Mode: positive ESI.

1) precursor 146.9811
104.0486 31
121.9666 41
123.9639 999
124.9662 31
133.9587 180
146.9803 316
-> Likely inorganic or metal-containing ion. Confidence 0.80. It comes off at 10.3 min.

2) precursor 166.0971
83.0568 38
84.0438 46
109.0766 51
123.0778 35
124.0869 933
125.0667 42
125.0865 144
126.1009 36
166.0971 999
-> Ion C8H12N3O+, likely [M+H]+ of C8H11N3O; structure open. Confidence 0.88. It comes off at 10.4 min.
Possible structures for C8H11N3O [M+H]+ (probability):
N-(2,5-dimethylpyrimidin-4-yl)acetamide, CC(=O)Nc1nc(C)ncc1C (in silico), p=0.09
CC(=O)Nc1cnc(C)nc1C (in silico), p=0.04
CC(=O)Nc1nc(C)cnc1C (in silico), p=0.04
other, p=0.83
Peaks:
166.0971 precursor
124.0869 C6H10N3+
109.0766 C6H9N2+
84.0438 C4H6NO+

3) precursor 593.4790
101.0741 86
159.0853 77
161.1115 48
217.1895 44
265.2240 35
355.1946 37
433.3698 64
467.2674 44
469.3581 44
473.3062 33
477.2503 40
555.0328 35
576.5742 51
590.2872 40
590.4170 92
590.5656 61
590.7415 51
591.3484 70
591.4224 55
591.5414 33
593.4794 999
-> Best ion formula, uncertain: C36H65O6+. A better scan would help confirm this. It comes off at 10.3 min.

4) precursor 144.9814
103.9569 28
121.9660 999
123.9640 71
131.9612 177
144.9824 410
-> Likely inorganic or metal-containing ion. Confidence 0.80. It comes off at 10.2 min.

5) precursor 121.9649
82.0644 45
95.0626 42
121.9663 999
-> Likely inorganic or metal-containing ion. A better scan would help confirm this. Confidence 0.67. It comes off at 10.2 min.

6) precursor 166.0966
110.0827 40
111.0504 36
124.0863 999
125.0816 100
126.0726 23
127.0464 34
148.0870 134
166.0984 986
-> Ion C8H12N3O+, likely [M+H]+ of C8H11N3O; structure open. Confidence 0.87. It comes off at 10.5 min.
Possible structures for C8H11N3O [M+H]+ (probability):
CC(=O)Nc1ccc(C)c(N)n1 (in silico), p=0.08
CC(=O)Nc1cc(C)cc(N)n1 (in silico), p=0.04
CC(=O)Nc1nc(N)ccc1C (in silico), p=0.03
other, p=0.85
Peaks:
166.0984 precursor
148.0870 C8H10N3+
124.0863 C6H10N3+

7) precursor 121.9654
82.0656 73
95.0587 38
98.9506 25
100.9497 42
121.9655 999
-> Likely inorganic or metal-containing ion. A better scan would help confirm this. Confidence 0.52. It comes off at 10.3 min.

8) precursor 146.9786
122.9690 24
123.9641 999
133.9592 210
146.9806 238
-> Likely inorganic or metal-containing ion. Confidence 0.80. It comes off at 10.3 min.

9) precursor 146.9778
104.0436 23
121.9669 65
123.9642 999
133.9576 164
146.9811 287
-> Likely inorganic or metal-containing ion. Confidence 0.80. It comes off at 10.4 min.

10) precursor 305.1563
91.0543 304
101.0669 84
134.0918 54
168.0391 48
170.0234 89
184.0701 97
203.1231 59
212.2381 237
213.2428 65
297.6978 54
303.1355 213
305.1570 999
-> Low-mass fragments fit 168.0391 C6H6N3O3+, 91.0543 C7H7+. Often a marker: 91.0543 (benzyl or tropylium); isomers are possible. It comes off at 10.2 min.

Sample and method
Species: Homo sapiens
MS platform: maXis
Preparation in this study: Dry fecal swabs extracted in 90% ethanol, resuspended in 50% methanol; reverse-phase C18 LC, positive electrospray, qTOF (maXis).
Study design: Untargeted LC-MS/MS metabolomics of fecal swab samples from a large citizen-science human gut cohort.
Material: feces
Extract: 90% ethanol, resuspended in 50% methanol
Project: AmericanGut3K dataset
Accession: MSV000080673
